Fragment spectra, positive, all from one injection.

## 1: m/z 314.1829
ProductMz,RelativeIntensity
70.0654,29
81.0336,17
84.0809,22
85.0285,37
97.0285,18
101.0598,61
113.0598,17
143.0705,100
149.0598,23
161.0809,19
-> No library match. No confident formula. By mass alone: 101.0598 C5H9O2+, 85.0285 C4H5O2+, 70.0654 C4H8N+. RT = 27 s

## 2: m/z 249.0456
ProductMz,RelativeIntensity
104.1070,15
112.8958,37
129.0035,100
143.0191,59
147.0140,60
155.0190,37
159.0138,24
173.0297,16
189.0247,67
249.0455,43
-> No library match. No confident formula. Losses from the precursor: C2H4O2 to 189.0247. RT = 14 s

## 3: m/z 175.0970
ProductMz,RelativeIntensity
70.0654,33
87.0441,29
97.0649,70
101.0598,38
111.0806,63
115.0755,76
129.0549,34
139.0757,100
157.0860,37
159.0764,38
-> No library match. No confident formula. Losses from the precursor: H2O to 157.0860, 2 H2O to 139.0757, C2H4O2 to 115.0755, CH2O2 + H2O to 111.0806. By mass alone: 115.0755 C6H11O2+, 111.0806 C7H11O+, 97.0649 C6H9O+. RT = 31 s

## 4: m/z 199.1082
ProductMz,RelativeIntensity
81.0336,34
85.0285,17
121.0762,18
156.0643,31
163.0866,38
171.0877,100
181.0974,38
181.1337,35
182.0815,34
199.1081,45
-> The ion is C9H15N2O3+. This scan alone may not settle the call. Confidence 0.91. RT = 29 s

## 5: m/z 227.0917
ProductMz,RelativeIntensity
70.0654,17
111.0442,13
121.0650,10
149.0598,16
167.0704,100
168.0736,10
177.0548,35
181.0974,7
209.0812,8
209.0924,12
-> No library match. No confident formula. Losses from the precursor: C2H4O2 to 167.0704. By mass alone: 121.0650 C8H9O+, 111.0442 C6H7O2+, 70.0654 C4H8N+. RT = 27 s

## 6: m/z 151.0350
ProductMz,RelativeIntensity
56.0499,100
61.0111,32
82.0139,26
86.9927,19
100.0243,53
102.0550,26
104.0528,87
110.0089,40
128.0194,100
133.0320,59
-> Probably not a sample metabolite as such: magnesium adduct ion, MgC5H7N2O2+. This scan alone may not settle the call. Confidence 0.77. RT = 17 s

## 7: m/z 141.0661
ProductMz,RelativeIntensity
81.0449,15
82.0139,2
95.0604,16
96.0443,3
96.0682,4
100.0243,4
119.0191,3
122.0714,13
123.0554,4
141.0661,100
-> Peaks explained: 123.0554 C6H7N2O+, 96.0443 C5H6NO+, 95.0604 C5H7N2+, 81.0449 C4H5N2+. C6H9N2O2+; most likely C6H8N2O2 as [M+H]+. No structure assigned. Confidence 0.90. RT = 15 s.
Chance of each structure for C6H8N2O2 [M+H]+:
- imidazole propionate, O=C(O)CCc1c[nH]cn1: 7%
- Methylimidazoleacetic acid, Cn1cnc(CC(=O)O)c1: 3%
- something else: 90%

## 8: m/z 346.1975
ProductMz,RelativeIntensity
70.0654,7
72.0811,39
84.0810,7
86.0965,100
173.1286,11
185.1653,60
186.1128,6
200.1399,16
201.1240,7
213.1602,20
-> Peaks explained: 213.1602 C11H21N2O2+, 200.1399 C9H18N3O2+, 185.1653 C10H21N2O+, 173.1286 C8H17N2O2+, 86.0965 C5H12N+, 72.0811 C4H10N+. C15H28N3O6+; most likely C15H27N3O6 as [M+H]+. No structure assigned. Class: Polypeptides. Confidence 0.95. RT = 35 s.
Chance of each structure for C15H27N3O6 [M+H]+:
- Val-Leu-Asp, CC(C)CC(NC(=O)C(N)C(C)C)C(=O)NC(CC(=O)O)C(=O)O: 11%
- Val-Ile-Asp, CCC(C)C(NC(=O)C(N)C(C)C)C(=O)NC(CC(=O)O)C(=O)O: 5%
- Leu-Val-Asp, CC(C)CC(N)C(=O)NC(C(=O)NC(CC(=O)O)C(=O)O)C(C)C: 3%
- something else: 81%

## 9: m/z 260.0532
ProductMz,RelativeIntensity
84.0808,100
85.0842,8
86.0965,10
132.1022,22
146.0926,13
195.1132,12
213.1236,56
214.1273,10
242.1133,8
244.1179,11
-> Best ion formula, uncertain: C6H15NO8P+. This spectrum alone may not be enough to confirm it. Confidence 0.76. RT = 18 s.
Chance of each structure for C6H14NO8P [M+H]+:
- glycero-3-phosphoserine, NC(COP(=O)(O)OCC(O)CO)C(=O)O: 52%
- NC(COP(=O)(O)OC(CO)CO)C(=O)O: 3%
- something else: 45%

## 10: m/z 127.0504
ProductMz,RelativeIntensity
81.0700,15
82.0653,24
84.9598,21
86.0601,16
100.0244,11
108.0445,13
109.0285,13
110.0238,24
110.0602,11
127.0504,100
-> C5H7N2O2+; most likely C5H6N2O2 as [M+H]+. No structure assigned. RT = 26 s

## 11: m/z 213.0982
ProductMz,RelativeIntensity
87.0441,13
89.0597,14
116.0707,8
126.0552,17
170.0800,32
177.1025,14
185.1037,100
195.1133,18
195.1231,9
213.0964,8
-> Main product ions: 185.1037 C7H13N4O2+, 126.0552 C6H8NO2+, 89.0597 C4H9O2+. [M+H]+ of C8H12N4O3; best candidate, uncertain: CN(C=O)c1c(N)n(C)c(=O)n(C)c1=O. Class: Diazines. Confidence 0.60. RT = 30 s.
Chance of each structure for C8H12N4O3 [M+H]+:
- CN(C=O)c1c(N)n(C)c(=O)n(C)c1=O: 60%
- something else: 40%

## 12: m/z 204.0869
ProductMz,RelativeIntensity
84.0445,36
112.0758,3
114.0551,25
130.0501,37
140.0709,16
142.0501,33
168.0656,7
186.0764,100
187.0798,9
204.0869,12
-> C8H14NO5+; most likely C8H13NO5 as [M+H]+. No structure assigned. Class: Carboxylic acids and derivatives. Confidence 0.85. RT = 20 s

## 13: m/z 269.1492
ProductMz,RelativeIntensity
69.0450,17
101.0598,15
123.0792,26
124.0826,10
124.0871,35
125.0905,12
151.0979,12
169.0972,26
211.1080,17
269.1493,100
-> Best ion formula, uncertain: C13H21N2O4+. This scan alone may not settle the call. RT = 30 s

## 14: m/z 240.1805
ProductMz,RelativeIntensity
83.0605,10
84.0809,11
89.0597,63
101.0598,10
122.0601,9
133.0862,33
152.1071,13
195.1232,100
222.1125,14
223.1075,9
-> Fragment formulas: 195.1232 C8H19O5+, 152.1071 C9H14NO+, 89.0597 C4H9O2+. Best ion formula, uncertain: C10H26NO5+. Confidence 0.60. RT = 33 s.
Chance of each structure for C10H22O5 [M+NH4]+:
- 3,6,9,12-Tetraoxatetradecan-1-ol, CCOCCOCCOCCOCCO: 11%
- something else: 89%

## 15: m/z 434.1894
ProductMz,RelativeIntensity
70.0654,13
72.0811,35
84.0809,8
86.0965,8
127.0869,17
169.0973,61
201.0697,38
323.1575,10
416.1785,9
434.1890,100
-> Fragment formulas: 169.0973 C8H13N2O2+, 72.0811 C4H10N+. C17H32N5O4S2+; most likely C17H31N5O4S2 as [M+H]+. No structure assigned. Class: Carboxylic acids and derivatives. Confidence 0.86. RT = 25 s

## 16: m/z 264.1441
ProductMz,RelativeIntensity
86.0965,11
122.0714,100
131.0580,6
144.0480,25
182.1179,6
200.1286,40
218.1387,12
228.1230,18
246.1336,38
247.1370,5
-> Best ion formula, uncertain: C11H22NO6+. RT = 23 s

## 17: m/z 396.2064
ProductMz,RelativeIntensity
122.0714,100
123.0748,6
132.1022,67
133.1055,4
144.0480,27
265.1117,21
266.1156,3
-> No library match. Tentative formulas, best first: C18H30N5O3S+, score 0.26. By mass alone: 132.1022 C6H14NO2+, 122.0714 C6H8N3+. RT = 16 s

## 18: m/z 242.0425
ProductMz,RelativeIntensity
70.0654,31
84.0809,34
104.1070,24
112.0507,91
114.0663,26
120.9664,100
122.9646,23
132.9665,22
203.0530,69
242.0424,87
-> Best ion formula, uncertain: C8H13KNO5+. Another ion of the same compound would help confirm this. RT = 17 s

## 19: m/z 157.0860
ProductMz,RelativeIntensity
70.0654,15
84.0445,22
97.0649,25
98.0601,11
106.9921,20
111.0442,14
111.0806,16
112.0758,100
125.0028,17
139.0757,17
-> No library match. No confident formula. Losses from the precursor: H2O to 139.0757, CH2O2 to 111.0806, C2H6O to 111.0442, C2H4O2 to 97.0649. By mass alone: 112.0758 C6H10NO+, 97.0649 C6H9O+, 84.0445 C4H6NO+. RT = 31 s

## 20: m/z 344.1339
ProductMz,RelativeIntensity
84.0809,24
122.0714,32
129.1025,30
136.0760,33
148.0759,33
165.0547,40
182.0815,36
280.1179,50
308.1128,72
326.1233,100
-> Fragment formulas: 326.1233 C15H20NO7+, 308.1128 C15H18NO6+. Likely N-Fructosyl tyrosine, O=C(O)C(Cc1ccc(O)cc1)NCC1(O)OC(CO)C(O)C1O or a close isomer (C15H21NO8, [M+H]+). Class: Carboxylic acids and derivatives. Confidence 0.78. RT = 22 s.
Chance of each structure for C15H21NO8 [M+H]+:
- N-(1-deoxy-fructopyranos-1-yl)-tyrosine betaine, O=C(O)C(Cc1ccc(O)cc1)NCC1(O)OCC(O)C(O)C1O: 18%
- N-Fructosyl tyrosine, O=C(O)C(Cc1ccc(O)cc1)NCC1(O)OC(CO)C(O)C1O: 17%
- O=C(O)C(Cc1ccc(O)cc1)NCC(=O)C(O)C(O)C(O)CO: 3%
- something else: 62%

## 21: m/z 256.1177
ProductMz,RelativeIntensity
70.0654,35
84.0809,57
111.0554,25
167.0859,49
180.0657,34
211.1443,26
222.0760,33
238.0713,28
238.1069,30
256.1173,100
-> Fragments: 180.0657 C9H10NO3+, 84.0809 C5H10N+, 70.0654 C4H8N+. Best ion formula, uncertain: C12H18NO5+. Confidence 0.59. RT = 24 s

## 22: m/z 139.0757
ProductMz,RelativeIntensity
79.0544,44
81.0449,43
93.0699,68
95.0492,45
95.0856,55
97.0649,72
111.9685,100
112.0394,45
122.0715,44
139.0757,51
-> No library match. No confident formula. Losses from the precursor: C2H2O to 97.0649, CO2 to 95.0856, CH2O2 to 93.0699, C2H4O2 to 79.0544. By mass alone: 97.0649 C6H9O+, 95.0856 C7H11+, 93.0699 C7H9+. RT = 33 s

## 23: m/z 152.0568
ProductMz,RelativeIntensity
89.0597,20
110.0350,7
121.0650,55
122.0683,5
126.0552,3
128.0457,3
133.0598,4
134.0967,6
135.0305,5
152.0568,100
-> Main product ions: 135.0305 C5H3N4O+, 110.0350 C4H4N3O+. The ion is C5H6N5O+. RT = 24 s

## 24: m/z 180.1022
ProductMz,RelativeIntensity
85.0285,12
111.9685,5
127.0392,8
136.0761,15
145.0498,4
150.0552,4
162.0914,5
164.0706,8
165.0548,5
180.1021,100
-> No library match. Tentative formulas, best first: C10H14NO2+, score 0.81. Top candidate: [M+H]+ of C10H13NO2. Under C10H14NO2+: fragment formulas: 164.0706 C9H10NO2+, 162.0914 C10H12NO+, 150.0552 C8H8NO2+, 136.0761 C8H10NO+, 85.0285 C4H5O2+. Losses from the precursor: H2O to 162.0914. RT = 27 s

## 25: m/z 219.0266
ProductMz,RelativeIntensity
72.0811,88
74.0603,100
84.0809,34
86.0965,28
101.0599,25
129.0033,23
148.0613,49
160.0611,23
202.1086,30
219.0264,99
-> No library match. No confident formula. By mass alone: 74.0603 C3H8NO+. RT = 16 s

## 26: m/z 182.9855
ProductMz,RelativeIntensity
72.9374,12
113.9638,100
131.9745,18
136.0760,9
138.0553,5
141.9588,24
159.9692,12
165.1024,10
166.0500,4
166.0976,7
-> Reads as inorganic or metal-containing ion. Confidence 0.80. RT = 29 s

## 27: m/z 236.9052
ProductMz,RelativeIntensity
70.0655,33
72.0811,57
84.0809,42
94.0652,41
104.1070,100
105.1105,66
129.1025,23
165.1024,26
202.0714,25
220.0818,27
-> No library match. No confident formula. RT = 15 s

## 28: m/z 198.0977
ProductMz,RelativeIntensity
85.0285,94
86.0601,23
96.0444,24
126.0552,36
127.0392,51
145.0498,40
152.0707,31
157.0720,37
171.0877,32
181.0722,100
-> Fragments: 145.0498 C6H9O4+, 127.0392 C6H7O3+, 85.0285 C4H5O2+. Best ion formula, uncertain: C6H16NO6+. RT = 21 s

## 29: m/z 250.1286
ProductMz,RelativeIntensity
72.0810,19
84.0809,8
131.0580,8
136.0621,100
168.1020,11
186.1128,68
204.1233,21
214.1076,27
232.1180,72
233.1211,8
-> C10H20NO6+; most likely C10H19NO6 as [M+H]+. No structure assigned. Class: Carboxylic acids and derivatives. Confidence 0.93. RT = 21 s.
Chance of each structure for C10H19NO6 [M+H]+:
- CC(C)C(NCC(=O)C(O)C(O)CO)C(=O)O: 20%
- CC(C)C(NCC1(O)OCC(O)C1O)C(=O)O (in silico): 6%
- something else: 74%

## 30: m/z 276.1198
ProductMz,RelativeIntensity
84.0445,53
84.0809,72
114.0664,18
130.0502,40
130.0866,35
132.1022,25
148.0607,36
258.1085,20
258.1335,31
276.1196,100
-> Fragment formulas: 84.0809 C5H10N+, 84.0445 C4H6NO+. Best ion formula, uncertain: C10H18N3O6+. Class: Carboxylic acids and derivatives. Confidence 0.81. RT = 18 s

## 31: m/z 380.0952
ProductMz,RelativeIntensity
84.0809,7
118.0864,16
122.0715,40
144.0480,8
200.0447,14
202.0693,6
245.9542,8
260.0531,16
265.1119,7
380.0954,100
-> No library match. No confident formula. By mass alone: 122.0715 C6H8N3+, 118.0864 C5H12NO2+, 84.0809 C5H10N+. RT = 17 s

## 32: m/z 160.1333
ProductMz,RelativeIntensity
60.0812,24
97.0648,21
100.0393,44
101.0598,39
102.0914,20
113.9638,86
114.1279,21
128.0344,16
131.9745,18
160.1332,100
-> Peaks explained: 114.1279 C7H16N+, 102.0914 C5H12NO+, 101.0598 C5H9O2+, 97.0648 C6H9O+, 60.0812 C3H10N+. Best ion formula, uncertain: C8H18NO2+. RT = 28 s

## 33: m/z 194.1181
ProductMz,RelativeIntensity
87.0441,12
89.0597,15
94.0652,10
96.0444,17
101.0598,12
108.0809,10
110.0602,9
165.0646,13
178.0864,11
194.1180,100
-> Main product ions: 101.0598 C5H9O2+, 96.0444 C5H6NO+. Best ion formula, uncertain: C11H16NO2+. Confidence 0.81. RT = 28 s

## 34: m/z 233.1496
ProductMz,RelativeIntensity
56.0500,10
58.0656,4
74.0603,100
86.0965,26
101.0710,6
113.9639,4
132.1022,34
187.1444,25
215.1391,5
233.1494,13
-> C10H21N2O4+; most likely C10H20N2O4 as [M+H]+. No structure assigned. Class: Carboxylic acids and derivatives. Confidence 0.99. RT = 33 s.
Chance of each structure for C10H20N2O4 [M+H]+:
- Threonylleucine, CC(C)CC(NC(=O)C(N)C(C)O)C(=O)O: 30%
- Thr-Ile, CCC(C)C(NC(=O)C(N)C(C)O)C(=O)O: 10%
- something else: 60%

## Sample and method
Species: Homo sapiens
Mass spectrometer: Q Exactive
Study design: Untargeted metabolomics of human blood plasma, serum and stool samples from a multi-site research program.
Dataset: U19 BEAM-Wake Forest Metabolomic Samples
Tags: Serum, Plasma, Fecal
Repository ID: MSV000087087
